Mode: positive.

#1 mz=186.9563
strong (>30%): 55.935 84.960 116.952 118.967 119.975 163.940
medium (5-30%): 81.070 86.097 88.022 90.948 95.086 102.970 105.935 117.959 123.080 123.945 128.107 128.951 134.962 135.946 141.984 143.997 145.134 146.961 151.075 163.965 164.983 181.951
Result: Likely inorganic or metal-containing ion. Retention time: 7.9 min.

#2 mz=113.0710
strong (>30%): 83.061 [C4H7N2+ (CH2O lost)]
medium (5-30%): 54.034 [C3H4N+ (C2H5NO lost)] 69.045 [C3H5N2+ (C2H4O lost)] 70.066 [C4H8N+ (HNCO lost)] 71.061 [C3H7N2+ (C2H2O lost)] 72.081 95.061 [C5H7N2+ (H2O lost)] 96.081 113.071 [precursor]
Result: Likely formula C5H8N2O ([M+H]+, ion C5H9N2O+). Retention time: 7.5 min.

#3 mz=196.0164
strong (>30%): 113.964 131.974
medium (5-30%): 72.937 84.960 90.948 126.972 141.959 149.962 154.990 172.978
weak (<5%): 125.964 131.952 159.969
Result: Likely inorganic or metal-containing ion. Retention time: 7.8 min.

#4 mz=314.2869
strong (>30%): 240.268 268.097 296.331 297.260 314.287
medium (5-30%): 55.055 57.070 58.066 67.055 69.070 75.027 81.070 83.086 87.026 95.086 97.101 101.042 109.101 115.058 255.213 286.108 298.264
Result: Precursor loses NH3 to 297.260, C3H9N to 255.213. Fragments with one fitting formula: 109.101 C8H13+, 97.101 C7H13+, 95.086 C7H11+, 83.086 C6H11+, 81.070 C6H9+, 69.070 C5H9+, 67.055 C5H7+, 58.066 C3H8N+, 57.070 C4H9+, 55.055 C4H7+. No confident formula. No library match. Retention time: 7.6 min.

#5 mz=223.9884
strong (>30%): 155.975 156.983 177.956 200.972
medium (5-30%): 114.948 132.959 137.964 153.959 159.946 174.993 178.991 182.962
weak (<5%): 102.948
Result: Likely inorganic or metal-containing ion. Retention time: 7.7 min.

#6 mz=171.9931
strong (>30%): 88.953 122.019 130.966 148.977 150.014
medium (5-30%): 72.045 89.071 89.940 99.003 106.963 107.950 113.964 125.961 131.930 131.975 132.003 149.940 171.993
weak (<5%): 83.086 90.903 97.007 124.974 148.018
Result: Reads as iron adduct ion (FeC4H8N2O2+). A better scan would help confirm this. Retention time: 7.9 min.

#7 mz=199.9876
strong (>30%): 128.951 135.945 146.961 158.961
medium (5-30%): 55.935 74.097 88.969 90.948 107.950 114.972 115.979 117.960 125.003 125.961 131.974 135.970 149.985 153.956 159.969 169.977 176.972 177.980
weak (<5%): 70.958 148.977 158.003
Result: Likely inorganic or metal-containing ion. Retention time: 7.8 min.

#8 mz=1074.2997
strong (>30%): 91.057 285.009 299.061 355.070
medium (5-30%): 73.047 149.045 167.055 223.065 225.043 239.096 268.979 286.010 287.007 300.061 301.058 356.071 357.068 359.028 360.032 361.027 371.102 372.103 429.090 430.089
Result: Likely siloxane background ion. Retention time: 7.6 min.

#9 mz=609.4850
strong (>30%): 609.486 [precursor]
medium (5-30%): 59.050 [C3H7O+] 87.044 [C4H7O2+] 89.060 133.085 198.974 330.252 548.492 [C37H65NaO+•]
weak (<5%): 57.070 [C4H9+] 81.070 [C6H9+] 83.085 [C6H11+] 91.057 95.086 [C7H11+] 109.101 [C8H13+] 123.117 [C9H15+] 130.825 153.093 162.017 164.920 239.094 282.279 302.221 355.070 360.078 449.239 541.287 605.267
Result: Tentative composition C38H66NaO4+. This ion alone may not settle the call. Retention time: 7.7 min.

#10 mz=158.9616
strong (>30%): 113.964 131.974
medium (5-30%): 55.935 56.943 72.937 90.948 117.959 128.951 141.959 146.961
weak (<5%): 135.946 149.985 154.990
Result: Likely inorganic or metal-containing ion. Retention time: 7.8 min.

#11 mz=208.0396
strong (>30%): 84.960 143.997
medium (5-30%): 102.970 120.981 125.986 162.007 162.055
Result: Reads as calcium adduct ion (CaC7H10N3O2+). Retention time: 8.0 min.

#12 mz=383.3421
strong (>30%): 383.342 [precursor]
medium (5-30%): 187.123 [C12H15N2+ (C14H28 lost)]
weak (<5%): 87.044 173.107 [C11H13N2+] 188.126 368.319 [C25H40N2+•]
Result: Tentative composition C26H43N2+. Retention time: 7.6 min.

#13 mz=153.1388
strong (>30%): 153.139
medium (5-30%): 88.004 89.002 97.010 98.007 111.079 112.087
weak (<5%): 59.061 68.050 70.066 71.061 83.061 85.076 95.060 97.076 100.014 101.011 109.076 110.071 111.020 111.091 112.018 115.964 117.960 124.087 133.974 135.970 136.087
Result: Composition C9H17N2+; not identified further. A better scan would help confirm this. Retention time: 7.6 min.

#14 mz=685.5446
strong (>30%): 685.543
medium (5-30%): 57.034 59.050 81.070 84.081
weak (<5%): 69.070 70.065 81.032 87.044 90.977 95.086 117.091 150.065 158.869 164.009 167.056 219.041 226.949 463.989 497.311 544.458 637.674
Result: Fragments with one fitting formula: 95.086 C7H11+, 87.044 C4H7O2+, 84.081 C5H10N+, 81.070 C6H9+, 70.065 C4H8N+, 69.070 C5H9+, 59.050 C3H7O+, 57.034 C3H5O+. Possible markers: 84.081 (lysine or pipecolate immonium). No confident formula. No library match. Retention time: 7.7 min.

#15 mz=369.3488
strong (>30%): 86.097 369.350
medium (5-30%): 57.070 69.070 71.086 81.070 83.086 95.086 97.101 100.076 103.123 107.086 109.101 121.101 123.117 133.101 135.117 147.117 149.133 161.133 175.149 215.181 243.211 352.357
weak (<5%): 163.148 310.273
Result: Fragments with one fitting formula: 161.133 C12H17+, 149.133 C11H17+, 147.117 C11H15+, 135.117 C10H15+, 123.117 C9H15+, 109.101 C8H13+, 107.086 C8H11+, 103.123 C5H15N2+, 97.101 C7H13+, 95.086 C7H11+, 86.097 C5H12N+, 83.086 C6H11+, 81.070 C6H9+, 71.086 C5H11+, 69.070 C5H9+, 57.070 C4H9+. Possible markers: 86.097 (leucine or isoleucine immonium). Tentative formulas, best first: C22H45N2O2+ 0.25. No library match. Retention time: 7.6 min.

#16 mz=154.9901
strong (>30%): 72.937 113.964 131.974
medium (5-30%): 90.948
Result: Likely inorganic or metal-containing ion. Retention time: 7.9 min.

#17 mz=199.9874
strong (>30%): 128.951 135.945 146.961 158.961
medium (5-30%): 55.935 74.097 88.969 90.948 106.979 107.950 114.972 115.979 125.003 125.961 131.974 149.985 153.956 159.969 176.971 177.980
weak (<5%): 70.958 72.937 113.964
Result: Likely inorganic or metal-containing ion. Retention time: 8.0 min.

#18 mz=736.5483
strong (>30%): 59.050 [C3H7O+] 736.550 [precursor]
medium (5-30%): 57.034 [C3H5O+] 81.070 [C6H9+] 87.044 [C4H7O2+] 95.086 [C7H11+] 109.101 [C8H13+] 117.091 [C6H13O2+] 452.278 [C26H39NNaO4+]
weak (<5%): 58.076 119.086 [C9H11+] 121.032 127.044 131.070 [C6H11O3+] 131.847 155.106 [C9H15O2+] 233.132 450.220
Result: Likely formula C44H75NO6 ([M+Na]+, ion C44H75NNaO6+). Likely class: Steroids and steroid derivatives. This ion alone may not settle the call. Retention time: 7.5 min.

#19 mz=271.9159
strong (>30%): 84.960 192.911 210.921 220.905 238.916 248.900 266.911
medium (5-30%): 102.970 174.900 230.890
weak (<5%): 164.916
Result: Likely inorganic or metal-containing ion. Retention time: 7.9 min.

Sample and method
Mass spectrometer: Q Exactive
Study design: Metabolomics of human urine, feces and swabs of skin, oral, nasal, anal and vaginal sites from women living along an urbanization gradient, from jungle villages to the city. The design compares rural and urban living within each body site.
Method: C18 positive ESI, Q Exactive
Run type: blank
Title: Amerindians UrbanizationGradient
